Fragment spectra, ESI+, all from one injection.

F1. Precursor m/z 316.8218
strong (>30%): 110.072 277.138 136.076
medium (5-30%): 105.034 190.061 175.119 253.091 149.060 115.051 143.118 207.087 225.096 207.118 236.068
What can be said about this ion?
Formula: undetermined. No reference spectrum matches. Observed at 2.6 min.

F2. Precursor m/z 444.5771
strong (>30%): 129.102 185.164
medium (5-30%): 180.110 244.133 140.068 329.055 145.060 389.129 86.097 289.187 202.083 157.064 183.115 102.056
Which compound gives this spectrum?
Small ions: 145.060 C5H9N2O3+, 129.102 C6H13N2O+, 86.097 C5H12N+. Formula: undetermined. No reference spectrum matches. Observed at 2.6 min.

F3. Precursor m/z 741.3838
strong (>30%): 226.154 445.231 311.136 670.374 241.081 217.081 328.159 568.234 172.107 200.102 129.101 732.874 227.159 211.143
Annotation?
Small ions: 172.107 C7H14N3O2+. Formula: undetermined. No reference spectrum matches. Observed at 2.7 min.

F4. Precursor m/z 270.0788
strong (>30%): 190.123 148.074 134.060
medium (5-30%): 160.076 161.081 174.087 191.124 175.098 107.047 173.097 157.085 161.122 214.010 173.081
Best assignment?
Ion formula C12H16NO4S+; adduct and structure open. This scan alone may not settle the call. Observed at 2.7 min.

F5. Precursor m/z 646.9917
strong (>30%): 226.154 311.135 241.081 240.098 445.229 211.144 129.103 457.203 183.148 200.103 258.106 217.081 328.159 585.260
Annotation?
Small ions: 129.103 C6H13N2O+. Formula: undetermined. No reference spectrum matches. Observed at 2.7 min.

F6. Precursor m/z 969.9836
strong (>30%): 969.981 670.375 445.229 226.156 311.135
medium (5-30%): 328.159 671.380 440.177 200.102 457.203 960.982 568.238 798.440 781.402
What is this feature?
Formula: undetermined. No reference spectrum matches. Observed at 2.7 min.

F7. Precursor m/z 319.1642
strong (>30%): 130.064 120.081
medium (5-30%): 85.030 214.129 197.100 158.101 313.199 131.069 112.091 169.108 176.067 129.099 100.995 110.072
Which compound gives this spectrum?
Ion C17H23N2O4+, likely [M+H]+ of C17H22N2O4; structure open. Confidence 0.71. Observed at 2.8 min.
Fragment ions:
130.064 C9H8N+ (loss of C8H15NO4)
120.081 C8H10N+ (loss of C9H13NO4)

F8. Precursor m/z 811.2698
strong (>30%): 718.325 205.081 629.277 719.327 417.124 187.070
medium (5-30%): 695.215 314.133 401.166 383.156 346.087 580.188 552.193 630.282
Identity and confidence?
Formula: undetermined. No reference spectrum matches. Observed at 3.0 min.

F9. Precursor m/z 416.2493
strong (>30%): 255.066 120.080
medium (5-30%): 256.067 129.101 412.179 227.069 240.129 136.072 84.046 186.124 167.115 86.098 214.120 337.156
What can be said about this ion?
Ion formula C18H34N5O6+; adduct and structure open. This scan alone may not settle the call. Observed at 3.0 min.

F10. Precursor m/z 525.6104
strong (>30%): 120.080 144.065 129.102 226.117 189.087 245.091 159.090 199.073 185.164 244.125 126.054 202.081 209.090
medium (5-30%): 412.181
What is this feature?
Small ions: 144.065 C6H10NO3+, 120.080 C8H10N+. Formula: undetermined. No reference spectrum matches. Observed at 3.1 min.

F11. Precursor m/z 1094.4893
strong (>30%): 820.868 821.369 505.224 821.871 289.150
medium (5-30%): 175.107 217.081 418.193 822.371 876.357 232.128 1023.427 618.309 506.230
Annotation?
Formula: undetermined. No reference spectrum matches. Observed at 3.1 min.

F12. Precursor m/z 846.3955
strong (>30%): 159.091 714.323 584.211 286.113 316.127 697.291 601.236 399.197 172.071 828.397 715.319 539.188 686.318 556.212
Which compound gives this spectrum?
Small ions: 172.071 C6H10N3O3+, 159.091 C10H11N2+. Formula: undetermined. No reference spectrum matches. Observed at 3.5 min.

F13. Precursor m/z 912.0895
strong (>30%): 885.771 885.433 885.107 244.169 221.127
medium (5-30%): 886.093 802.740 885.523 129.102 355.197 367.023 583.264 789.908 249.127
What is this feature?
Small ions: 129.102 C6H13N2O+. Formula: undetermined. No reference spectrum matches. Observed at 3.7 min.

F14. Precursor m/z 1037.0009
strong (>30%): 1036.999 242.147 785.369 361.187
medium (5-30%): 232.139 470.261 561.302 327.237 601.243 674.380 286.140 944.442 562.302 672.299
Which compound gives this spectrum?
Formula: undetermined. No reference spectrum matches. Observed at 3.7 min.

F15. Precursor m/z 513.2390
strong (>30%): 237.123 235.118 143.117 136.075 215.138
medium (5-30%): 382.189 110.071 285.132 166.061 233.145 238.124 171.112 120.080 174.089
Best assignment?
Small ions: 136.075 C8H10NO+, 120.080 C8H10N+, 110.071 C5H8N3+. Formula: undetermined. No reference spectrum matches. Observed at 3.8 min.

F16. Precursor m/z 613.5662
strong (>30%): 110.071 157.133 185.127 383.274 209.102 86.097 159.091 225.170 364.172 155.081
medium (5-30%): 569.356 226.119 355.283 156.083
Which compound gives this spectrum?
Small ions: 159.091 C10H11N2+. Formula: undetermined. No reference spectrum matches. Observed at 4.0 min.

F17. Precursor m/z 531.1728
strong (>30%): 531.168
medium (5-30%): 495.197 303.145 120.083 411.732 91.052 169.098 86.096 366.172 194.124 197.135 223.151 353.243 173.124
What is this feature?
Losses from the precursor: HCl to 495.197. Small ions: 86.096 C5H12N+. Formula: undetermined. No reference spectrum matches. Observed at 4.1 min.

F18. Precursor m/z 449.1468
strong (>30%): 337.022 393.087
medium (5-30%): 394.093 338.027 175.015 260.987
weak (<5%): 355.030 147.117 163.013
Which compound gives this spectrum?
Tentatively CC(C)(C)c1ccc(OP2(=O)OCC3(COP(=O)(O)OC3)CO2)c(C(C)(C)C)c1 (C19H30O8P2, [M+H]+). Confidence 0.52. Observed at 5.2 min.
Possible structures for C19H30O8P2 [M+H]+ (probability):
CC(C)(C)c1ccc(OP2(=O)OCC3(COP(=O)(O)OC3)CO2)c(C(C)(C)C)c1 (52%)
not listed (48%)
Fragment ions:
393.087 C15H23O8P2+ (loss of C4H8)
337.022 C11H15O8P2+ (loss of C8H16)
175.015 C6H8O4P+
147.117 C11H15+

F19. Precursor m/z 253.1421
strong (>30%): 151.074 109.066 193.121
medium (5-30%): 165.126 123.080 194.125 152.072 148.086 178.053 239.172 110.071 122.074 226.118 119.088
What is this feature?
Best ion formula, uncertain: C14H21O4+. Confidence 0.88. Observed at 5.2 min.
Fragment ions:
193.121 C12H17O2+ (loss of C2H4O2)
151.074 C9H11O2+ (loss of C5H10O2)
123.080 C8H11O+ (loss of C6H10O3)

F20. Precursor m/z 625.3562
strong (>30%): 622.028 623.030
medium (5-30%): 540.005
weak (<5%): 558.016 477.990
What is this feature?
Best ion formula, uncertain: C32H54N2O8P+. This ion alone may not settle the call. Much of the strong signal is not assigned to this ion. Observed at 5.3 min.

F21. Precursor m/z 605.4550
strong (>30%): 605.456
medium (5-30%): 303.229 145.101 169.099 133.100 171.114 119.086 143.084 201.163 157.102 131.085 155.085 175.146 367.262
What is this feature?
Best ion formula, uncertain: C40H61O4+. Likely class: Prenol lipids. Confidence 0.86. Observed at 6.7 min.
Fragment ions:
605.456 C40H61O4+ precursor
367.262 C25H35O2+
303.229 C20H31O2+
201.163 C15H21+
157.102 C12H13+
155.085 C12H11+
145.101 C11H13+
143.084 C11H11+
133.100 C10H13+
131.085 C10H11+
119.086 C9H11+

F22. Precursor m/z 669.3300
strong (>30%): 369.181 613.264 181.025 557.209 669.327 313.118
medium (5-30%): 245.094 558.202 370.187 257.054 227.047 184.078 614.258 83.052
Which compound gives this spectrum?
Best ion formula, uncertain: C34H55O9P2+. This ion alone may not settle the call. Confidence 0.51. Observed at 8.2 min.
Fragment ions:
669.327 C34H55O9P2+ precursor
613.264 C30H47O9P2+ (loss of C4H8)
369.181 C19H30O5P+
313.118 C15H22O5P+
227.047 C10H12O4P+
181.025 C5H10O5P+

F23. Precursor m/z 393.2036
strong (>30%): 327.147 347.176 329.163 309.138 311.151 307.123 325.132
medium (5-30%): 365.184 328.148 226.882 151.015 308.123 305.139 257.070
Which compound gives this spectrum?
Formula candidates: C17H33N2O6S+ (74% of fragment height). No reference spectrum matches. Observed at 12.5 min.

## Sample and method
Organism or sample type: Mus musculus
MS platform: impact
Study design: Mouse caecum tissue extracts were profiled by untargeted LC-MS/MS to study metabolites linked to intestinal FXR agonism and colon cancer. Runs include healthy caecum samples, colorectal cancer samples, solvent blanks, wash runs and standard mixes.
Sample metadata: health: colorectal cancer; method: C18 RP-UHPLC, Bruker Maxis Impact, positive ESI; extract: methanol-water (1:1); material: caecum tissue
Dataset: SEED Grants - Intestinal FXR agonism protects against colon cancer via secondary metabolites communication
Keywords: SEED Grants, Mouse, GNPS, Metabolomics
